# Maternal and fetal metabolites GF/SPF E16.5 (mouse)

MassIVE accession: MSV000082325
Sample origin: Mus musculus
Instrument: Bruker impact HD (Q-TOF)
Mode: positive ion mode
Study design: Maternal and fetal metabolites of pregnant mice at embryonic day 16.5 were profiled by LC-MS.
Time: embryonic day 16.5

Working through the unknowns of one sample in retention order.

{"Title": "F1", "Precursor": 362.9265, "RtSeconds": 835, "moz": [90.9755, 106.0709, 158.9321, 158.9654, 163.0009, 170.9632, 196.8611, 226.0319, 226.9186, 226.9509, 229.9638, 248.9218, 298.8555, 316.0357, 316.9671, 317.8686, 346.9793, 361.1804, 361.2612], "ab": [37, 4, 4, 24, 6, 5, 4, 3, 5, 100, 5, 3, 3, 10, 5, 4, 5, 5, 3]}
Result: Reads as inorganic or metal-containing ion.

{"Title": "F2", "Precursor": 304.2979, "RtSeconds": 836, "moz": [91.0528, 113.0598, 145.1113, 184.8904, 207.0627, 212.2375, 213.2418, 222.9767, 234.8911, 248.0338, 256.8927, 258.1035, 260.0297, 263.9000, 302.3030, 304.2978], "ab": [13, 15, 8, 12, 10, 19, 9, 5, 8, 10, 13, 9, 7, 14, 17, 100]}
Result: [M]+ of C21H38N; a weak lead is Benzododecinium, CCCCCCCCCCCC[N+](C)(C)Cc1ccccc1 or something close to it.

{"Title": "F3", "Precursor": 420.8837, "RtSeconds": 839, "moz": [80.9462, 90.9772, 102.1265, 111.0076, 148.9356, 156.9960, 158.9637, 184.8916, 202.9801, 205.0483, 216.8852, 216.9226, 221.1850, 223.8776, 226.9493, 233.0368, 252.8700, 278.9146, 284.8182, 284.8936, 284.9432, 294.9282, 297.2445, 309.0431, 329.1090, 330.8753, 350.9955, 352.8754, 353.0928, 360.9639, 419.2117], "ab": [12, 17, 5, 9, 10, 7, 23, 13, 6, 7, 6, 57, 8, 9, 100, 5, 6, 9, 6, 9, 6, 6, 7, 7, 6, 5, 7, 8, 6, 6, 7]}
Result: Reads as inorganic or metal-containing ion. A better scan would help confirm this.

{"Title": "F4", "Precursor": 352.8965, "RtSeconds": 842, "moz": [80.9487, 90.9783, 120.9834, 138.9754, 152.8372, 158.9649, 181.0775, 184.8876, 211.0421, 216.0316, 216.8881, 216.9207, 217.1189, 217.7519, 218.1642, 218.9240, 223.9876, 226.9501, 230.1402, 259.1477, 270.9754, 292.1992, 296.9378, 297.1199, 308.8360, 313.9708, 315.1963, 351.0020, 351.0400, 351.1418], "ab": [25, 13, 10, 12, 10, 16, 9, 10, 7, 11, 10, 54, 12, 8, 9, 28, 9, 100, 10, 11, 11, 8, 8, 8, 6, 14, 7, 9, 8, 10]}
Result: Reads as inorganic or metal-containing ion. A better scan would help confirm this.

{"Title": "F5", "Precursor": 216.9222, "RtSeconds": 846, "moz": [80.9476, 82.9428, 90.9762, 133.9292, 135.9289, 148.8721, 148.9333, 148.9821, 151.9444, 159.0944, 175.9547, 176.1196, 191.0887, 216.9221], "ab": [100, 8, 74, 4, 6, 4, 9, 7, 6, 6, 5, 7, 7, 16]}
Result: Reads as salt cluster ion (C2H2O4ClNa4+).

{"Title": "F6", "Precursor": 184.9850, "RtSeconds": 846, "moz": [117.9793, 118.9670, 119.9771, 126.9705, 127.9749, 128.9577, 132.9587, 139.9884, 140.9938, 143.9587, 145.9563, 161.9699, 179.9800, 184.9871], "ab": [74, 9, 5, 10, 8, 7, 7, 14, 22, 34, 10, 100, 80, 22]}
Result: Reads as inorganic or metal-containing ion.

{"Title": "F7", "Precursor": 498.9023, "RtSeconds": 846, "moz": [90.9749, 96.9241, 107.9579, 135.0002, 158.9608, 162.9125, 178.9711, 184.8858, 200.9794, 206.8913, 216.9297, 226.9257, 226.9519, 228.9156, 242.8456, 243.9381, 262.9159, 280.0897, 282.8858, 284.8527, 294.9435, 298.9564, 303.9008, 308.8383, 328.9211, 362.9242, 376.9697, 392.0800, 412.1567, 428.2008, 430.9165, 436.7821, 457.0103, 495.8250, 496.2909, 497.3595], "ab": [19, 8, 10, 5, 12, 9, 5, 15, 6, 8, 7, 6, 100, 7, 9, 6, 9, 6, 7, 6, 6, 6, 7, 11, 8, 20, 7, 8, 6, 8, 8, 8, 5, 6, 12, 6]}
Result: Reads as inorganic or metal-containing ion. A better scan would help confirm this.

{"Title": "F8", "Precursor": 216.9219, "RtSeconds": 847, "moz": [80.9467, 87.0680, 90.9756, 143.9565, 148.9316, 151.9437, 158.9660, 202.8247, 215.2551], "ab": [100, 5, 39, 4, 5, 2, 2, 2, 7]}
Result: Reads as salt cluster ion (C2H2O4ClNa4+).
